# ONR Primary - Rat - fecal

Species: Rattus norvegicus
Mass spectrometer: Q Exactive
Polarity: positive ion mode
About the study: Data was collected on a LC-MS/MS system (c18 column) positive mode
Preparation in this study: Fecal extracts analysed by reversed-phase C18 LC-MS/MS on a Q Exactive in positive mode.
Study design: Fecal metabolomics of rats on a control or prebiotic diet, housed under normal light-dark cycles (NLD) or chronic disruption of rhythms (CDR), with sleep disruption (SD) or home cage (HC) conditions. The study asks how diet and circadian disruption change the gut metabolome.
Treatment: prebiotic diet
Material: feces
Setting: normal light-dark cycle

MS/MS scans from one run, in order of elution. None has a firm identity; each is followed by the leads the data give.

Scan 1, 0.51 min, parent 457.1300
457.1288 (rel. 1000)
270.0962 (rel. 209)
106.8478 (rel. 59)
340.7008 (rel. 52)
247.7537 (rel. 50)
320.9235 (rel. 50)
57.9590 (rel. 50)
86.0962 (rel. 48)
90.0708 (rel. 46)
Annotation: Small ions: 86.0962 C5H12N+. Possible markers: 86.0962 (leucine or isoleucine immonium). Candidate ion formulas, none certain: C23H20F3N4OS+ 0.22.

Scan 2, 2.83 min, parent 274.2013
274.2013 (rel. 1000) = C14H28NO4+ precursor
256.1913 (rel. 253) = C14H26NO3+ (H2O lost)
104.0706 (rel. 228) = C4H10NO2+
58.0656 (rel. 191) = C3H8N+
84.9600 (rel. 74)
234.1105 (rel. 65)
214.1084 (rel. 61)
232.9287 (rel. 56)
226.7966 (rel. 52)
245.1039 (rel. 51)
91.9131 (rel. 49)
172.1423 (rel. 47)
111.0427 (rel. 46)
158.9280 (rel. 43)
Annotation: Ion C14H28NO4+, likely [M+H]+ of C14H27NO4; structure open. Class: Fatty Acyls. This scan alone may not settle the call.
Chance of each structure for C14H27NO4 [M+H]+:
- O=C(O)CCCCCCCCNCCCCC(=O)O (in silico) 0.11
- other 0.89

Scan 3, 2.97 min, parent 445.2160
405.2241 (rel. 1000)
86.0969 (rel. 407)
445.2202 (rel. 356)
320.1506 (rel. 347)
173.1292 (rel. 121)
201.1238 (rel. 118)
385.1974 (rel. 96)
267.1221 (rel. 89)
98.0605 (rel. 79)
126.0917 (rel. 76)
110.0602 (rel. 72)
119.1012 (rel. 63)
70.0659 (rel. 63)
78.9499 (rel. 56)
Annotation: Small ions: 126.0917 C7H12NO+, 110.0602 C6H8NO+, 98.0605 C5H8NO+, 86.0969 C5H12N+, 70.0659 C4H8N+. Possible markers: 86.0969 (leucine or isoleucine immonium).

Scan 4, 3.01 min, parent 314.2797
142.1228 (rel. 1000) = C8H16NO+
314.2797 (rel. 828) = C17H36N3O2+ precursor
156.1382 (rel. 171) = C9H18NO+
251.1823 (rel. 39)
149.0599 (rel. 39)
276.1018 (rel. 29)
295.8047 (rel. 23)
Annotation: Ion C17H36N3O2+, likely [M+H]+ of C17H35N3O2; structure open. This scan alone may not settle the call.

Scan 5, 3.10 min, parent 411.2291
180.1020 (rel. 1000) = C10H14NO2+
138.0914 (rel. 479) = C8H12NO+
274.1442 (rel. 465) = C16H20NO3+
168.1022 (rel. 334) = C9H14NO2+
107.0491 (rel. 297) = C7H7O+
305.1875 (rel. 168) = C17H25N2O3+
411.2308 (rel. 85) = C24H31N2O4+ precursor
182.1180 (rel. 68) = C10H16NO2+
245.1650 (rel. 63) = C15H21N2O+
127.8570 (rel. 41)
359.6926 (rel. 40)
122.9244 (rel. 37)
108.0809 (rel. 35)
Annotation: Ion C24H31N2O4+, likely [M+H]+ of C24H30N2O4; structure open.

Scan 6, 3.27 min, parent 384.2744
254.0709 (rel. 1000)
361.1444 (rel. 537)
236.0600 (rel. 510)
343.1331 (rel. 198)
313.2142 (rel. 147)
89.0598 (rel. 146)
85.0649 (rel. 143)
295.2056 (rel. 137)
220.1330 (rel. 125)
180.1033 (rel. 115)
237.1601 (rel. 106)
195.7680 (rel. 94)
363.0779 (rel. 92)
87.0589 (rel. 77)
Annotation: Best ion formula, uncertain: C21H38NO5+. Some main peaks are unassigned, so the spectrum may be mixed.

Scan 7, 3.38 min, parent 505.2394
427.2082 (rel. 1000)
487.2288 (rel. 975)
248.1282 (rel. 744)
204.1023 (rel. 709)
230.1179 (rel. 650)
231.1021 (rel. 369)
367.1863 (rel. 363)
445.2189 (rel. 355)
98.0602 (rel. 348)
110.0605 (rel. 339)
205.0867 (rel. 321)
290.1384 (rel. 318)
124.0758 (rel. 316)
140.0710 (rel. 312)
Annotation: Neutral losses: H2O to 487.2288, C2H4O2 to 445.2189. Candidate ion formulas, none certain: C22H37N2O11+ 0.76; C23H41N2O6S2+ 0.10. The first would be C22H36N2O11 as [M+H]+. Assuming C22H37N2O11+: peaks explained: 487.2288 C22H35N2O10+, 445.2189 C20H33N2O9+, 427.2082 C20H31N2O8+, 367.1863 C18H27N2O6+, 248.1282 C14H18NO3+, 231.1021 C14H15O3+, 230.1179 C14H16NO2+, 205.0867 C12H13O3+, 204.1023 C12H14NO2+, 140.0710 C7H10NO2+, 124.0758 C7H10NO+, 110.0605 C6H8NO+, 98.0602 C5H8NO+.

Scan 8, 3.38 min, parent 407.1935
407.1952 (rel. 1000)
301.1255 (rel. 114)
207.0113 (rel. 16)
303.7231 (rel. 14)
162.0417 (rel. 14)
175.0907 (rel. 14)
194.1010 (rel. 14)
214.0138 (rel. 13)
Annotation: Composition C22H28N2NaO4+; not identified further. This ion alone may not settle the call.

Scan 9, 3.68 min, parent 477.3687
477.3703 (rel. 1000) = C28H49N2O4+ precursor
460.3427 (rel. 313) = C28H46NO4+ (NH3 lost)
130.0500 (rel. 260) = C5H8NO3+
72.0811 (rel. 221) = C4H10N+
126.0917 (rel. 153) = C7H12NO+
109.1014 (rel. 60) = C8H13+
95.0856 (rel. 54) = C7H11+
81.0701 (rel. 49) = C6H9+
107.0856 (rel. 45) = C8H11+
197.1328 (rel. 38) = C15H17+
145.1011 (rel. 37) = C11H13+
131.0537 (rel. 35)
161.1337 (rel. 32) = C12H17+
199.1476 (rel. 32) = C15H19+
Annotation: Ion C28H49N2O4+, likely [M+H]+ of C28H48N2O4; structure open. Class: Steroids and steroid derivatives.
Chance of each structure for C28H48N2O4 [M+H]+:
- CC(CCC(=O)NCCCCN)C1CCC2C3C(=O)C(O)C4CC(O)CCC4(C)C3CCC12C (in silico) 0.11
- CC(CCC(=O)NCCCCN)C1CCC2C3C(=O)CC4CC(O)CCC4(C)C3CC(O)C12C (in silico) 0.03
- other 0.86

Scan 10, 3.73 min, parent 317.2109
317.2108 (rel. 1000) = C20H29O3+ precursor
253.1949 (rel. 419) = C19H25+ (CH2O2 + H2O lost)
271.2054 (rel. 386) = C19H27O+ (CH2O2 lost)
299.1259 (rel. 280)
131.0855 (rel. 255) = C10H11+
81.0703 (rel. 148) = C6H9+
145.1011 (rel. 133) = C11H13+
121.1012 (rel. 128) = C9H13+
95.0857 (rel. 128) = C7H11+
93.0701 (rel. 120) = C7H9+
109.1015 (rel. 109) = C8H13+
147.1172 (rel. 104) = C11H15+
299.1988 (rel. 103)
149.0961 (rel. 102) = C10H13O+
Annotation: Ion C20H29O3+, likely [M+H]+ of C20H28O3; structure open.
Chance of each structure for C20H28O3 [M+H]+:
- 12-hydroxy-kaura-9(11),16-dien-18-oic acid, C=C1CC23CCC4C(C)(C(=O)O)CCCC4(C)C2=CC(O)C1C3 0.15
- C=C1C(=O)C23CCC4C(C)(C(=O)O)CCCC4(C)C2CCC1C3 0.10
- C=CC1(C)CC2CCC3C(C)(C(=O)O)CCCC3(C)C2=CC1=O 0.10
- C=C1C(=O)C23CCC1CC2C1(C)CCCC(C)(C(=O)O)C1CC3 0.08
- other 0.57

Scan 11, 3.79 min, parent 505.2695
168.1019 (rel. 1000) = C9H14NO2+
274.1439 (rel. 591) = C16H20NO3+
293.1857 (rel. 524) = C16H25N2O3+
399.2289 (rel. 513) = C23H31N2O4+
107.0492 (rel. 335) = C7H7O+
275.1747 (rel. 303) = C16H23N2O2+
150.0918 (rel. 197) = C9H12NO+
214.1227 (rel. 170) = C14H16NO+
108.0811 (rel. 132) = C7H10N+
339.2054 (rel. 79)
80.9481 (rel. 70)
256.1336 (rel. 52) = C16H18NO2+
400.2327 (rel. 51)
180.1022 (rel. 49) = C10H14NO2+
Annotation: Best ion formula, uncertain: C30H37N2O5+.

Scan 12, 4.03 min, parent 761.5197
327.2322 (rel. 1000) = C22H31O2+
345.2445 (rel. 344)
253.1949 (rel. 317) = C19H25+
159.1175 (rel. 194) = C12H15+
147.1167 (rel. 85) = C11H15+
309.2222 (rel. 70) = C22H29O+
131.0858 (rel. 66) = C10H11+
328.2369 (rel. 62)
251.1791 (rel. 59) = C19H23+
281.2268 (rel. 59) = C21H29+
663.2544 (rel. 54)
271.2057 (rel. 54) = C19H27O+
332.7136 (rel. 50)
91.9145 (rel. 49)
Annotation: Best ion formula, uncertain: C44H73O10+.
Chance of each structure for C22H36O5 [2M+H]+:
- Dinorhyocholic acid, CC(C(=O)O)C1CCC2C3C(O)C(O)C4CC(O)CCC4(C)C3CCC12C 0.30
- Dinoravicholic acid, CC(C(=O)O)C1C(O)CC2C3C(O)CC4CC(O)CCC4(C)C3CCC21C 0.11
- other 0.59

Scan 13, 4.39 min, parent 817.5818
355.2634 (rel. 1000) = C24H35O2+
373.2762 (rel. 575)
337.2536 (rel. 124) = C24H33O+
356.2660 (rel. 117)
783.5123 (rel. 111)
745.9323 (rel. 93)
91.9091 (rel. 90)
220.0361 (rel. 85)
257.1673 (rel. 79)
116.9305 (rel. 76)
148.1758 (rel. 69)
Annotation: Likely cholic acid, CC(CCC(=O)O)C1CCC2C3C(O)CC4CC(O)CCC4(C)C3CC(O)C12C or a close isomer (C24H40O5, [2M+H]+). Class: Steroids and steroid derivatives. This ion alone may not settle the call.

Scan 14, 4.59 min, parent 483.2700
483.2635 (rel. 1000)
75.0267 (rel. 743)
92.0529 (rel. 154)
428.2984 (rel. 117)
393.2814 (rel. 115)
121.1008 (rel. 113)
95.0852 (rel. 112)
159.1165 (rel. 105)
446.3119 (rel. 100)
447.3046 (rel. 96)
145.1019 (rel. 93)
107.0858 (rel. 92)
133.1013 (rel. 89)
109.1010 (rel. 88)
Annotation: Small ions: 159.1165 C12H15+, 145.1019 C11H13+, 133.1013 C10H13+, 121.1008 C9H13+, 109.1010 C8H13+, 107.0858 C8H11+, 95.0852 C7H11+.

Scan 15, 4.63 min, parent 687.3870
355.1889 (rel. 1000) = C20H28NaO4+
337.1783 (rel. 466) = C20H26NaO3+
356.1916 (rel. 178)
338.1803 (rel. 56)
465.1770 (rel. 53)
592.7302 (rel. 48)
604.4225 (rel. 46)
510.1823 (rel. 46)
405.7656 (rel. 44)
127.8758 (rel. 40)
140.9300 (rel. 38)
Annotation: Best ion formula, uncertain: C40H56NaO8+. This scan alone may not settle the call.
